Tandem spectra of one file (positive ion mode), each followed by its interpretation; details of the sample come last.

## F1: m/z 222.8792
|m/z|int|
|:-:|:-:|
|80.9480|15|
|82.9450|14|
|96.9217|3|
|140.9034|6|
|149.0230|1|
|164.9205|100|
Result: Reads as inorganic or metal-containing ion. A better scan would help confirm this. Confidence 0.78. It comes off at 0.7 min.

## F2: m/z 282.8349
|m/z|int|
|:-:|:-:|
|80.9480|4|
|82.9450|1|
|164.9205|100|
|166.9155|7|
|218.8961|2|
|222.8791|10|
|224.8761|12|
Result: Reads as inorganic or metal-containing ion. Confidence 0.80. It comes off at 0.7 min.

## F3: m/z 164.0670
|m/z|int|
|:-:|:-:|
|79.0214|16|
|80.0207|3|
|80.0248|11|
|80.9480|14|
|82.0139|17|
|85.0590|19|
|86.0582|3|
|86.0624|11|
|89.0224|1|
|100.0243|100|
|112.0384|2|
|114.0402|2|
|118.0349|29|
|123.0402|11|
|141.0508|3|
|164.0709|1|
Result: Probably not a sample metabolite as such: magnesium adduct ion, MgC6H10N3O+. Confidence 0.56. It comes off at 0.7 min.

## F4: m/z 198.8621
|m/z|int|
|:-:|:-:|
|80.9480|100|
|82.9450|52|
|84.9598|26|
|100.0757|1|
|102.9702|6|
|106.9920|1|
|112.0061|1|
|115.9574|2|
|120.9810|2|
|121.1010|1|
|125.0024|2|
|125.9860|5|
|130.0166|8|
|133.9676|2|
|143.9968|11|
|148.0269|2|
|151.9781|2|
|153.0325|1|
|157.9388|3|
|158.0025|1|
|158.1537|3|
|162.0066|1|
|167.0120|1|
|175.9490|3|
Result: Reads as inorganic or metal-containing ion. Confidence 0.80. It comes off at 0.8 min.

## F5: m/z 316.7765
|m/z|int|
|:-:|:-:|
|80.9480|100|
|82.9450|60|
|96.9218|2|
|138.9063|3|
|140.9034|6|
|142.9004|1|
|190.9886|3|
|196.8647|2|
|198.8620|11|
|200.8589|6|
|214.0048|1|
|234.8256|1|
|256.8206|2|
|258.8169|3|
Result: Reads as inorganic or metal-containing ion. Confidence 0.80. It comes off at 0.7 min.

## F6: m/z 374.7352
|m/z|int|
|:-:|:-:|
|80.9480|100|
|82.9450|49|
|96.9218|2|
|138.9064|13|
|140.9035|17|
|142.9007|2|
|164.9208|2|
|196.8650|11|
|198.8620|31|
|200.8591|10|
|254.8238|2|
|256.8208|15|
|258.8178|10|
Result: Reads as inorganic or metal-containing ion. Confidence 0.80. It comes off at 0.7 min.

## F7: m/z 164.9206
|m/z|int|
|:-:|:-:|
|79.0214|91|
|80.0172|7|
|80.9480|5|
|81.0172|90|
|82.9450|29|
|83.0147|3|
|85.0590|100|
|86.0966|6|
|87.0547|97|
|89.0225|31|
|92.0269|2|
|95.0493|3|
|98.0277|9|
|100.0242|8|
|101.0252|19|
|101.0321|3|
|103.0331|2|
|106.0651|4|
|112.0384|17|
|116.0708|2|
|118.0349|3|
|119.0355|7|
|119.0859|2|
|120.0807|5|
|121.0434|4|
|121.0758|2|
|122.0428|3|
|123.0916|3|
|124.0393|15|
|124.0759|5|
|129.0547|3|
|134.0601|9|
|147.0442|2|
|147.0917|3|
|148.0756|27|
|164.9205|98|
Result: No formula scored well. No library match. It comes off at 0.8 min.

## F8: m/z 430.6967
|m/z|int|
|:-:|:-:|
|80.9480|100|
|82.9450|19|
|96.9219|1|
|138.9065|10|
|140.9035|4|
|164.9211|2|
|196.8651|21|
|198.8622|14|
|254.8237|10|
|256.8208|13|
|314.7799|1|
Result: Reads as inorganic or metal-containing ion. Confidence 0.80. It comes off at 0.7 min.

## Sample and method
Source given for the study: environmental samples
Acquired on: Q Exactive
Preparation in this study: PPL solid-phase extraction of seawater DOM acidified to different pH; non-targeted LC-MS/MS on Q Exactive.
Setting: coastal pier, seawater
Extract: PPL solid-phase extraction at pH 6
Treatment: sample pH 6 before extraction
Material: seawater dissolved organic matter
Title: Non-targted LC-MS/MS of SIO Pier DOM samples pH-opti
Tags: DOM, non-targted metabolomics, San Diego, Ocean
MassIVE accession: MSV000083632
